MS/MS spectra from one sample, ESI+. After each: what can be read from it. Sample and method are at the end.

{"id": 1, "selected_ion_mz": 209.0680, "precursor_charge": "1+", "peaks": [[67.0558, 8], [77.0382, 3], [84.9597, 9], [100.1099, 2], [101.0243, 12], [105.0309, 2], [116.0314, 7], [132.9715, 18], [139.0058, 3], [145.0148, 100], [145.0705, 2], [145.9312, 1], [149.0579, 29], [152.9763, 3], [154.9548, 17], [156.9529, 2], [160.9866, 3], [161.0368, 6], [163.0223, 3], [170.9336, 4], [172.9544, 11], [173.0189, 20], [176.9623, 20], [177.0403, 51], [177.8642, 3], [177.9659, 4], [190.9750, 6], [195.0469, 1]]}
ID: Losses from the precursor: CH4O to 177.0403. Formula candidates: C8H9N4O3+, score 0.41. It comes off at 9.6 min.

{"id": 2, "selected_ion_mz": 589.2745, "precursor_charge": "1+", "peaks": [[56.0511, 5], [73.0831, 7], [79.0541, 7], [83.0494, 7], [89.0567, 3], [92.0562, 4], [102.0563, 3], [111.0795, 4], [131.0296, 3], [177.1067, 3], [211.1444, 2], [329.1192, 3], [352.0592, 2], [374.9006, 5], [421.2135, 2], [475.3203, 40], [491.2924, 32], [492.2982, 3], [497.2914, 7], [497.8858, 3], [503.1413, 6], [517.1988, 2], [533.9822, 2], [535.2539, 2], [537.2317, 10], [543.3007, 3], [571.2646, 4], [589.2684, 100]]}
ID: Not annotated. It comes off at 9.6 min.

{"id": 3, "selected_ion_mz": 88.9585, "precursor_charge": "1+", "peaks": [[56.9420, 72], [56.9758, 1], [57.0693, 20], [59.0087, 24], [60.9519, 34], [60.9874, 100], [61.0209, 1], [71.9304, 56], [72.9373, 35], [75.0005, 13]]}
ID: Reads as inorganic or metal-containing ion. (p = 0.80). It comes off at 9.7 min.

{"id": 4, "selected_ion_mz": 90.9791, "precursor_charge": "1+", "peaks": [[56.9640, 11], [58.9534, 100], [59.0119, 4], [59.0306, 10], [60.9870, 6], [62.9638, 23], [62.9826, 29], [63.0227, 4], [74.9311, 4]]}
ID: Reads as inorganic or metal-containing ion. (p = 0.80). It comes off at 9.8 min.

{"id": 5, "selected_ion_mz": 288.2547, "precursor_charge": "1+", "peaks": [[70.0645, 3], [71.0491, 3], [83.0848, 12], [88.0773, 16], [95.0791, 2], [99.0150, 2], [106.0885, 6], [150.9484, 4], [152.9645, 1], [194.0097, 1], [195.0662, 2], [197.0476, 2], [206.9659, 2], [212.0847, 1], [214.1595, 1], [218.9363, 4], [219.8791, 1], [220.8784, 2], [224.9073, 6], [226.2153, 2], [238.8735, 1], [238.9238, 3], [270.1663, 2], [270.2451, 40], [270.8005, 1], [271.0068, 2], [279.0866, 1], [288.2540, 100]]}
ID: Composition C16H34NO3+; not identified further. It comes off at 9.8 min.

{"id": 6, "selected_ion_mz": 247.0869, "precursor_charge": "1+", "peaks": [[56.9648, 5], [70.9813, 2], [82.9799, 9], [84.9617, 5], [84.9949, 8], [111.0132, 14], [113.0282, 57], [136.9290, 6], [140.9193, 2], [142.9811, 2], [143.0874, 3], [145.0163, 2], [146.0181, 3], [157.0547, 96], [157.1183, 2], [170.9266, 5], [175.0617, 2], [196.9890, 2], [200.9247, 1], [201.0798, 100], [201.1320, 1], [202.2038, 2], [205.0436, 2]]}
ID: Probably not a sample metabolite as such: calcium adduct ion, CaC9H19O5+. (p = 0.79). It comes off at 9.9 min.

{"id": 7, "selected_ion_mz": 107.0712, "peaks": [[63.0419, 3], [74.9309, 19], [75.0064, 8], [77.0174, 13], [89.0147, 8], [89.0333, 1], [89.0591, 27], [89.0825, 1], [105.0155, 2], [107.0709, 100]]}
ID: [M+H]+ of C4H10O3, probably Diethylene glycol, OCCOCCO. It comes off at 9.9 min.

{"id": 8, "selected_ion_mz": 191.1288, "precursor_charge": "1+", "peaks": [[57.0339, 16, "C3H5O+ (loss of C6H14O3)"], [58.9580, 2], [59.0489, 3], [73.0649, 100, "C4H9O+ (loss of C5H10O3)"], [84.9605, 9], [100.9885, 4], [101.0589, 43, "C5H9O2+ (loss of C4H10O2)"], [115.0221, 3], [135.9394, 1], [136.9309, 3], [139.0054, 7], [144.9326, 3], [145.1000, 2], [146.0854, 2], [158.9625, 3], [164.0508, 5], [170.9385, 3], [172.9346, 6]]}
ID: Ion C9H19O4+, likely [M+H]+ of C9H18O4; structure open. A better scan would help confirm this. (p = 0.92). It comes off at 9.9 min.
Possible structures for C9H18O4 [M+H]+ (probability): 1-(1-methoxypropan-2-yloxy)propan-2-yl acetate, COCC(C)OCC(C)OC(C)=O 27% | 2-[2-(2-ethoxyethoxy)ethoxymethyl]oxirane, CCOCCOCCOCC1CO1 15% | not listed 58%

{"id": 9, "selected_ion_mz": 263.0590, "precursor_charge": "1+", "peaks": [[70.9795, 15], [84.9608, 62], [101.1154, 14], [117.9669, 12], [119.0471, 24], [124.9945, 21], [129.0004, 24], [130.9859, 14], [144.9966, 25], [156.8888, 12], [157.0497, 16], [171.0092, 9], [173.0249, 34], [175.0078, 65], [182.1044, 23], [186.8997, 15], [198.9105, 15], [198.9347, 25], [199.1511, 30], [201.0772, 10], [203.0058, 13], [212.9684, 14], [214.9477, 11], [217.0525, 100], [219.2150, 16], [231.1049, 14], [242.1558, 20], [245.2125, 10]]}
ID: Ion formula probably C13H12ClN2O2+. Some main peaks are unassigned, so the spectrum may be mixed. It comes off at 9.9 min.

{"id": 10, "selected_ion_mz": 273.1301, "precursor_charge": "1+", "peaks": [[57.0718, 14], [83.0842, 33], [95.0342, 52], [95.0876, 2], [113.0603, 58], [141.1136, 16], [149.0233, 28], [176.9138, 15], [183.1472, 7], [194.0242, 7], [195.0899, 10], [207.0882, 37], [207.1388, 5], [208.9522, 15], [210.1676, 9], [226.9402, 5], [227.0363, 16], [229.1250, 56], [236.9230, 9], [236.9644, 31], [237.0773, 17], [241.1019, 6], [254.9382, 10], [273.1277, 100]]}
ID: Not annotated. It comes off at 9.9 min.

{"id": 11, "selected_ion_mz": 208.1912, "precursor_charge": "1+", "peaks": [[68.9813, 13], [71.9837, 17], [72.0793, 16], [73.0657, 100, "C4H9O+ (loss of C6H17NO2)"], [73.1065, 2], [84.9603, 16], [97.9380, 3], [101.0596, 26, "C5H9O2+ (loss of C5H17NO)"], [102.0069, 1], [105.0689, 2], [113.9812, 9], [121.0514, 10], [128.9817, 3], [129.9653, 4], [134.9429, 12], [143.9648, 1], [151.0754, 11], [152.0381, 6], [156.9569, 9], [157.0535, 4], [162.9076, 3], [162.9305, 13], [176.8902, 10], [178.9272, 2], [189.9411, 6], [190.0875, 4], [190.9403, 20], [191.0012, 7]]}
ID: Ion formula probably C10H26NO3+. The call may need more than this one scan. (p = 0.50). It comes off at 10.0 min.

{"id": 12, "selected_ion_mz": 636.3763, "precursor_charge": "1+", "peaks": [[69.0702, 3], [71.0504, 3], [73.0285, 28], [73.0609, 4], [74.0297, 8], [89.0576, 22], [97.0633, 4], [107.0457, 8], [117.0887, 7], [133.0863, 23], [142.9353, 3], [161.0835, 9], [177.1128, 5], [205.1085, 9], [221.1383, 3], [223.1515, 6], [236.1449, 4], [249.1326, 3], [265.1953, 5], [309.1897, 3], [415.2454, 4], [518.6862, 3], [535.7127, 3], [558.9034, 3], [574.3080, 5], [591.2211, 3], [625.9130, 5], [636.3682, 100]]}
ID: Not annotated. It comes off at 10.0 min.

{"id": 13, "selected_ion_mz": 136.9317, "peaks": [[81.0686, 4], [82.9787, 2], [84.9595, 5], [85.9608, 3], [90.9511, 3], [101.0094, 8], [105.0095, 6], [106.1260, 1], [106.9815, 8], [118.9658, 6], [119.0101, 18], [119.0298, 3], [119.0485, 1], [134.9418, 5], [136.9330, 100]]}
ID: Reads as inorganic or metal-containing ion. A better scan would help confirm this. (p = 0.76). It comes off at 10.0 min.

{"id": 14, "selected_ion_mz": 262.2387, "precursor_charge": "1+", "peaks": [[70.0652, 4, "C4H8N+ (loss of C10H24O3)"], [84.9605, 14], [88.0758, 6, "C4H10NO+ (loss of C10H22O2)"], [102.0913, 3], [105.0692, 2], [117.1373, 3], [125.0944, 3], [156.1714, 2], [156.8884, 4], [161.0668, 2], [161.0967, 1], [173.0450, 2], [188.9985, 3], [190.0380, 2], [194.9790, 2], [198.9420, 9], [200.2014, 97, "C12H26NO+ (loss of C2H6O2)"], [200.2534, 2], [206.1363, 2], [212.9495, 2], [215.0840, 2], [216.0206, 2], [216.0659, 1], [216.9980, 2], [218.2169, 1], [226.9595, 2], [244.2280, 5, "C14H30NO2+ (loss of H2O)"], [262.2388, 100, "C14H32NO3+ precursor"]]}
ID: Ion C14H32NO3+, likely [M+H]+ of C14H31NO3; structure open. A better scan would help confirm this. (p = 0.77). It comes off at 10.1 min.

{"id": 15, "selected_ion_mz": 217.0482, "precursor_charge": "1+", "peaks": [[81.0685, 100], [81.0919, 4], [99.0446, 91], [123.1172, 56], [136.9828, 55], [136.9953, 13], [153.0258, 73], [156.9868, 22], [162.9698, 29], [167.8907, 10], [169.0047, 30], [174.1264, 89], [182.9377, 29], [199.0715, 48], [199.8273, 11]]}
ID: No annotation. It comes off at 10.1 min.

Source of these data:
Species: Mus musculus
MS platform: 6545 Q-TOF LC/MS
Treatment: sham
Latitude and longitude as deposited: 40.00 N, 83.02 W
Health: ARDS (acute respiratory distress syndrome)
Material: bronchoalveolar lavage fluid
Extract: chloroform-methanol-water (1:3:1)
Dataset: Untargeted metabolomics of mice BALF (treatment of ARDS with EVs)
